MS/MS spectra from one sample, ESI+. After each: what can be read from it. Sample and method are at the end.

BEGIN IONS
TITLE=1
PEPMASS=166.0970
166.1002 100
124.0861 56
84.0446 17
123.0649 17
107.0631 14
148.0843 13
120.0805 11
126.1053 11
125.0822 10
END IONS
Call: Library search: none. No formula scored well. Losses from the precursor: C2H2O to 124.0861. By mass alone: 125.0822 C5H9N4+, 120.0805 C8H10N+, 84.0446 C4H6NO+. Observed at 828 s.

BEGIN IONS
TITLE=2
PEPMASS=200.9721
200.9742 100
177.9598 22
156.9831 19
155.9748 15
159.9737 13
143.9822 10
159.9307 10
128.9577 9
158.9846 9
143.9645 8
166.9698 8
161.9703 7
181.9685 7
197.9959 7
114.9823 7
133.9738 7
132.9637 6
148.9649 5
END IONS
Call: Reads as inorganic or metal-containing ion. (p = 0.65). Observed at 882 s.

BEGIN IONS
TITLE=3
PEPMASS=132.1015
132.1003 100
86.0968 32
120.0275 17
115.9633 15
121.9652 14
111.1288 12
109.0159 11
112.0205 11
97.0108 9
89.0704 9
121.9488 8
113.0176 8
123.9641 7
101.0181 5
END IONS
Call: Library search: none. No formula scored well. Losses from the precursor: CH2O2 to 86.0968. By mass alone: 89.0704 C3H9N2O+, 86.0968 C5H12N+. Observed at 867 s.

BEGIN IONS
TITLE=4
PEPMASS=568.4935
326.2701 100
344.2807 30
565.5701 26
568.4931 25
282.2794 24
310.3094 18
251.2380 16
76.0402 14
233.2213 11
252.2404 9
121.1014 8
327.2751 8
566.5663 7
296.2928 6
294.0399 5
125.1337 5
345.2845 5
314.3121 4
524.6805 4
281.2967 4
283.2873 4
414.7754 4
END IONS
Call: Assigned ions: 344.2807 C19H38NO4+, 326.2701 C19H36NO3+, 310.3094 C20H40NO+, 282.2794 C18H36NO+, 121.1014 C9H13+, 76.0402 C2H6NO2+. [M+H]+ of C34H65NO5; a weak lead is CC(C)CCCCCCCCCCCC(=O)OC(CCCCCCCCCCCC(C)C)CC(=O)NCC(=O)O or something close to it. Class: Carboxylic acids and derivatives. (p = 0.55). Observed at 812 s.
Possible structures for C34H65NO5 [M+H]+ (probability): CC(C)CCCCCCCCCCCC(=O)OC(CCCCCCCCCCCC(C)C)CC(=O)NCC(=O)O: 0.55 | CCCCCCCCCCCCCCC(CC(=O)NCC(=O)O)OC(=O)CCCCCCCCCCCC(C)C: 0.05 | something else: 0.40

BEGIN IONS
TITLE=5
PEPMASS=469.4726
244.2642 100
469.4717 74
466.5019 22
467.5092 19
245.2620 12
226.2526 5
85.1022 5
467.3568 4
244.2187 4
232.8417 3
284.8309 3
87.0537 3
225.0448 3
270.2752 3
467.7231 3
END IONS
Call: Fragments: 244.2642 C15H34NO+, 226.2526 C15H32N+. Ion formula probably C29H61N2O2+. (p = 0.57). Observed at 763 s.

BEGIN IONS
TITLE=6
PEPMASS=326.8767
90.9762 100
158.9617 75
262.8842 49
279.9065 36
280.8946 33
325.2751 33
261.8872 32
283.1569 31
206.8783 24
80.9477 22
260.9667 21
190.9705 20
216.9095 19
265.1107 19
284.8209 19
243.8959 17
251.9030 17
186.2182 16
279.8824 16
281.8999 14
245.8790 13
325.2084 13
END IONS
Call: Reads as inorganic or metal-containing ion. (p = 0.65). Observed at 869 s.

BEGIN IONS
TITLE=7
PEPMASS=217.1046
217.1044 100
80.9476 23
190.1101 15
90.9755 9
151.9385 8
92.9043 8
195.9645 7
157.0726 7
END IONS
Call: Reads as inorganic or metal-containing ion. A better scan would help confirm this. (p = 0.78). Observed at 829 s.

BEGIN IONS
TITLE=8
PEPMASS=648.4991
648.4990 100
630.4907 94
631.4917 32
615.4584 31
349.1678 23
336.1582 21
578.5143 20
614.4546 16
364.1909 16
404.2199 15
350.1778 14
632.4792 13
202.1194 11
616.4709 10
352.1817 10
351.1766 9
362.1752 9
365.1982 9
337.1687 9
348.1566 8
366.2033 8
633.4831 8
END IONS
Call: Ion formula probably C42H66NO4+. Observed at 773 s.

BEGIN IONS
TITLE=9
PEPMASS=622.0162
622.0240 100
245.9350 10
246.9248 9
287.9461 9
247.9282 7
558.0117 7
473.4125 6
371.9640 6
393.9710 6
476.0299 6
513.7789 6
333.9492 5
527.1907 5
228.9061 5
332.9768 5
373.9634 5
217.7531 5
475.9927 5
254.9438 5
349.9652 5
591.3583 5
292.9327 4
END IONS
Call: Reads as inorganic or metal-containing ion. (p = 0.65). Observed at 899 s.

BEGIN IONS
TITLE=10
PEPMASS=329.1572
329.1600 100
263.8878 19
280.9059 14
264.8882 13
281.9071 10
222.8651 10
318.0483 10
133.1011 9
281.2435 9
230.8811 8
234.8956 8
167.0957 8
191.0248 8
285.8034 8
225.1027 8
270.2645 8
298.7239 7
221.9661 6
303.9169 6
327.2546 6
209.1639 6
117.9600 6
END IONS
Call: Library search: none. No formula scored well. By mass alone: 133.1011 C10H13+. Observed at 785 s.

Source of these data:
Sample origin: Mus musculus
Instrument: maXis
Preparation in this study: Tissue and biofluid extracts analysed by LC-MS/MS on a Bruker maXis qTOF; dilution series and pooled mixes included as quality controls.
Run details: material: cecum; treatment: poly I:C, no Streptococcus
Data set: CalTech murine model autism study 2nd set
